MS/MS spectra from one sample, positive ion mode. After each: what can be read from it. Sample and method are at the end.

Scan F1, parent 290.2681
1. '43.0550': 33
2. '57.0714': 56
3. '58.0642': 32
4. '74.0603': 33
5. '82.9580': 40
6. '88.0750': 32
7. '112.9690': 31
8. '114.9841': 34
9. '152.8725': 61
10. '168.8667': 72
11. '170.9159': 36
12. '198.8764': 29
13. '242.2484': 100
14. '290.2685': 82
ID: Ion formula probably C16H36NO3+. Some main peaks are unassigned, so the spectrum may be mixed.

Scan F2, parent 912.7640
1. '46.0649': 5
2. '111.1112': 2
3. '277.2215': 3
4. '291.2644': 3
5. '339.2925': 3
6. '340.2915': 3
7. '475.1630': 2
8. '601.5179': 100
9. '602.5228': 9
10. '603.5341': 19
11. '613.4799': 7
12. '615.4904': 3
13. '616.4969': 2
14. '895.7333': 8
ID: Ion formula probably C57H102NO7+.
Assigned peaks: m/z 601.5179 C39H69O4+; m/z 603.5341 C39H71O4+; m/z 613.4799 C39H65O5+; m/z 895.7333 C57H99O7+ (loss of NH3)

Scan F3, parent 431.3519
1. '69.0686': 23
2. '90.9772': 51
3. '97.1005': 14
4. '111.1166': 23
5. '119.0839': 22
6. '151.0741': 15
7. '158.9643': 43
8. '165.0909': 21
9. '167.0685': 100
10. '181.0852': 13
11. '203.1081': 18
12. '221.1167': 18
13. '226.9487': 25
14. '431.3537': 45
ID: Ion formula probably C28H47O3+. Some main peaks are unassigned, so the spectrum may be mixed.

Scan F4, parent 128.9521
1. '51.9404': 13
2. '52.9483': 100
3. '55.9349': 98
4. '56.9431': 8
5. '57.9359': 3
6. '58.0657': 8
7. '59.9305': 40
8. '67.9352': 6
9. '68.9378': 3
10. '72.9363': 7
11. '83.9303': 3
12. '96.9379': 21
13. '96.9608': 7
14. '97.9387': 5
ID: Reads as inorganic or metal-containing ion. Confidence 0.80.

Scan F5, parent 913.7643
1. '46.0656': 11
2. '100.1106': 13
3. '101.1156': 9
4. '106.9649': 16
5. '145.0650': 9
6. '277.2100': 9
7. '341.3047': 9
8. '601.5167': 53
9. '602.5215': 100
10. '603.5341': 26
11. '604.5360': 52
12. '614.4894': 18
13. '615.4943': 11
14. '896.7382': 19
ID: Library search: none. No confident formula. Mass differences fit NH3 to 896.7382. Small ions: 46.0656 C2H8N+.

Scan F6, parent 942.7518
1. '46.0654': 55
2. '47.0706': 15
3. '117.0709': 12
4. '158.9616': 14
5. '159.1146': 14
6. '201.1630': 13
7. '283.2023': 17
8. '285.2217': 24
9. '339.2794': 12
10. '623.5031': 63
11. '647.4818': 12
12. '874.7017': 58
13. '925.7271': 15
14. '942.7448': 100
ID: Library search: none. No confident formula. Mass differences fit NH3 to 925.7271. Small ions: 46.0654 C2H8N+.

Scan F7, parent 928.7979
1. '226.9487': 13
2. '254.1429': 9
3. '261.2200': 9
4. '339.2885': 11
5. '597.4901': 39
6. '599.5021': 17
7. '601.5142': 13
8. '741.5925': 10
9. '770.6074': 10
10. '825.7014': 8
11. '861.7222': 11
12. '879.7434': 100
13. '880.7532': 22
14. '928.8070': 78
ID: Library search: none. No confident formula.

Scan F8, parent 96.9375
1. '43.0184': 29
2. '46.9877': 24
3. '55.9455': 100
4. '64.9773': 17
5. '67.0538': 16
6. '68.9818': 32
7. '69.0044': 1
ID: Reads as inorganic or metal-containing ion. Confidence 0.80.

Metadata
Sample origin: Homo sapiens
Acquired on: 6545 Q-TOF LC/MS
Study: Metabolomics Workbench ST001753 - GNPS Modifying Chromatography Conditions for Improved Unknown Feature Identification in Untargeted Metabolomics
